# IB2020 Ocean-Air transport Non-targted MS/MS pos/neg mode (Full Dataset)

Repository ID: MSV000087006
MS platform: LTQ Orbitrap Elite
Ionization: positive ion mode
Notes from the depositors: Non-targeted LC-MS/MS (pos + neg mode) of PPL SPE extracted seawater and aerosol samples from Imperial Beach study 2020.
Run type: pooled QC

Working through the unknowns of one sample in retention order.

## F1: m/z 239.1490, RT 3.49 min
89.059;1000 = C4H9O2+
107.070;80 = C4H11O3+
133.085;657
151.096;101 = C6H15O4+ (C4H8O2 lost)
177.112;71
179.106;45
193.121;46
195.122;69 = C8H19O5+ (C2H4O lost)
221.116;56
239.145;161 = C10H23O6+ precursor
-> [M+H]+ of C10H22O6; best candidate, uncertain: pentaethylene glycol, OCCOCCOCCOCCOCCO. Class: Organooxygen compounds. Estimated probability 0.60.
Chance of each structure for C10H22O6 [M+H]+: pentaethylene glycol, OCCOCCOCCOCCOCCO 60% | not listed 40%

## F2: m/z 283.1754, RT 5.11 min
89.059;1000 = C4H9O2+
107.070;122 = C4H11O3+
133.085;718
177.111;126
195.123;50
283.173;227 = C12H27O7+ precursor
-> Likely Hexaethylene glycol, OCCOCCOCCOCCOCCOCCO or a close isomer (C12H26O7, [M+H]+). Class: Organooxygen compounds. Estimated probability 0.80.
Chance of each structure for C12H26O7 [M+H]+: Hexaethylene glycol, OCCOCCOCCOCCOCCOCCO 41% | not listed 59%

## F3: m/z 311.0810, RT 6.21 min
80.948;77
82.945;47
108.044;31 = C6H6NO+
156.011;377 = C6H6NO2S+ (piece *S(=O)(=O)c1ccc(N)cc1)
156.076;367 = C6H10N3O2+ (piece *Nc1cc(OC)nc(OC)n1)
218.024;95
237.112;69
245.102;123 = C12H13N4O2+ (H2O2S lost)
251.129;35
311.080;1000 = C12H15N4O4S+ precursor
-> [M+H]+ of C12H14N4O4S, probably Sulfadimethoxine, COc1cc(NS(=O)(=O)c2ccc(N)cc2)nc(OC)n1. Class: Benzene and substituted derivatives. This scan alone may not settle the call. Estimated probability 0.74.
Chance of each structure for C12H14N4O4S [M+H]+: Sulfadimethoxine, COc1cc(NS(=O)(=O)c2ccc(N)cc2)nc(OC)n1 74% | sulphamoprine, COc1cc(OC)nc(NS(=O)(=O)c2ccc(N)cc2)n1 8% | Sulfadoxine, COc1ncnc(NS(=O)(=O)c2ccc(N)cc2)c1OC 5% | not listed 13%

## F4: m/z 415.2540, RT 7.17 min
87.044;62 = C4H7O2+
89.059;1000 = C4H9O2+
107.070;91 = C4H11O3+
133.085;847
177.111;149
-> [M+H]+ of C18H38O10; best candidate, uncertain: Nonaethylene glycol, OCCOCCOCCOCCOCCOCCOCCOCCOCCO. Class: Organooxygen compounds. Estimated probability 0.59.
Chance of each structure for C18H38O10 [M+H]+: Nonaethylene glycol, OCCOCCOCCOCCOCCOCCOCCOCCOCCO 59% | not listed 41%

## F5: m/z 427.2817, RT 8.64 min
57.070;130 = C4H9+
71.085;277 = C5H11+
85.101;295 = C6H13+
89.059;799 = C4H9O2+
98.984;144 = H4O4P+
124.999;713 = C2H6O4P+
133.085;984
169.026;405 = C4H10O5P+
187.035;254 = C4H12O6P+
231.062;1000 = C6H16O7P+
-> [M+H]+ of C20H43O7P; a weak lead is 2-[2-(2-tetradecoxyethoxy)ethoxy]ethyl dihydrogen phosphate, CCCCCCCCCCCCCCOCCOCCOCCOP(=O)(O)O or something close to it. Class: Organic phosphoric acids and derivatives. Estimated probability 0.52.
Chance of each structure for C20H43O7P [M+H]+: 2-[2-(2-tetradecoxyethoxy)ethoxy]ethyl dihydrogen phosphate, CCCCCCCCCCCCCCOCCOCCOCCOP(=O)(O)O 43% | not listed 57%

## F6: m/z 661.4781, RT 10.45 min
279.059;70 = C8H17NaO7P+
399.306;269 = C21H44NaO5+
479.273;1000 = C21H45NaO8P+
480.276;74
661.476;342 = C34H71NaO8P+ precursor
-> Likely formula C34H71O8P ([M+Na]+, ion C34H71NaO8P+). This ion alone may not settle the call. Estimated probability 0.75.

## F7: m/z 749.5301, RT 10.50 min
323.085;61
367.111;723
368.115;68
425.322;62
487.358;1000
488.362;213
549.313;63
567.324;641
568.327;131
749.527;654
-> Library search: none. Formula: undetermined.

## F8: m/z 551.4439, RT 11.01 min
71.085;52 = C5H11+
85.101;43 = C6H13+
89.059;93
98.984;288 = H4O4P+
187.036;1000 = C4H12O6P+
369.239;51 = C17H38O6P+
383.139;89
439.202;286
495.264;364
-> Best ion formula, uncertain: C30H64O6P+. Estimated probability 0.56.

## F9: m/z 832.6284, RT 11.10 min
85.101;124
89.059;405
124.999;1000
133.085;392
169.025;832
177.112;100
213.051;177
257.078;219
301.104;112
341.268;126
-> Best ion formula, uncertain: C42H88NO14+. The selected precursor is its M+2 isotope peak.
